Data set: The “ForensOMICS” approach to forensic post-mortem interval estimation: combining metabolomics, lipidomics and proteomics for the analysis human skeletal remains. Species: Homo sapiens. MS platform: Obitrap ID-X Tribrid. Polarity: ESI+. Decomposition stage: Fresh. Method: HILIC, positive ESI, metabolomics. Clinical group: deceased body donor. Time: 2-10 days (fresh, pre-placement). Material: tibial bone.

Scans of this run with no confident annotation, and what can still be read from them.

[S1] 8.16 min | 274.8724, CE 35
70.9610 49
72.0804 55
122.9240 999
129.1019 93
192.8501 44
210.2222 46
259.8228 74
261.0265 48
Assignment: No confident match or formula.

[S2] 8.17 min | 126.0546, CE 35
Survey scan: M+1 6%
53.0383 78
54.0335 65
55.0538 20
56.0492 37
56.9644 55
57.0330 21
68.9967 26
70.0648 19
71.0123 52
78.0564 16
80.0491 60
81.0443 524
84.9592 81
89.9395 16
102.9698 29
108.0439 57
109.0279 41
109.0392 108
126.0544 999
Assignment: C6H8NO2+; most likely C6H7NO2 as [M+H]+. No structure assigned.

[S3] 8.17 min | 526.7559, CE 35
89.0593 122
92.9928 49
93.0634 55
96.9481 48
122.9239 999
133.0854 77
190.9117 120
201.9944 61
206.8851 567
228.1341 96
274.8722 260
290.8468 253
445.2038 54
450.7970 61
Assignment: Likely inorganic or metal-containing ion.

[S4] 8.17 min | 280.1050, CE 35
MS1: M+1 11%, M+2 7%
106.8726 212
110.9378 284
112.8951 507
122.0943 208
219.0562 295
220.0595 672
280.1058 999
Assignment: Composition C11H19KN3O3+; not identified further. This ion alone may not settle the call.

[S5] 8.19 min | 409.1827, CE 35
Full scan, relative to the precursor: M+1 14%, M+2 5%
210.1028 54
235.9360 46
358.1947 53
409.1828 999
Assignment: Best ion formula, uncertain: C17H30KN4O5+. This ion alone may not settle the call.

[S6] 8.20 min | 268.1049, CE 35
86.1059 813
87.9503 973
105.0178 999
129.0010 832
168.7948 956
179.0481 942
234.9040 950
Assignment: Best ion formula, uncertain: C10H19KN3O3+. This ion alone may not settle the call. Some main peaks are unassigned, so the spectrum may be mixed.

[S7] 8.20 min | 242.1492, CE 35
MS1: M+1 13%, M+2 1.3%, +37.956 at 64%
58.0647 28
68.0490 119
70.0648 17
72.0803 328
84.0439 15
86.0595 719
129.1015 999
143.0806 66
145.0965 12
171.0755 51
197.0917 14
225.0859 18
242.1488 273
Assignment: Likely O=C(NCC(=O)N1CCCC1)C1CC(O)CN1 or a close isomer (C11H19N3O3, [M+H]+).
Ranked candidates for C11H19N3O3 [M+H]+: O=C(NCC(=O)N1CCCC1)C1CC(O)CN1, p=77%; other, p=23%
Assigned peaks: m/z 242.1488 C11H20N3O3+ (precursor); m/z 171.0755 C7H11N2O3+ (C4H9N lost); m/z 143.0806 C6H11N2O2+ (C5H9NO lost); m/z 129.1015 C6H13N2O+; m/z 86.0595 C4H8NO+; m/z 72.0803 C4H10N+; m/z 68.0490 C4H6N+

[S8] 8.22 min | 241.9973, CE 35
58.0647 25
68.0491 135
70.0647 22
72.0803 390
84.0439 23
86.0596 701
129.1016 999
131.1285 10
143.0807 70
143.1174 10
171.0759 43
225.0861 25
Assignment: Unknown. The spectrum may be mixed.
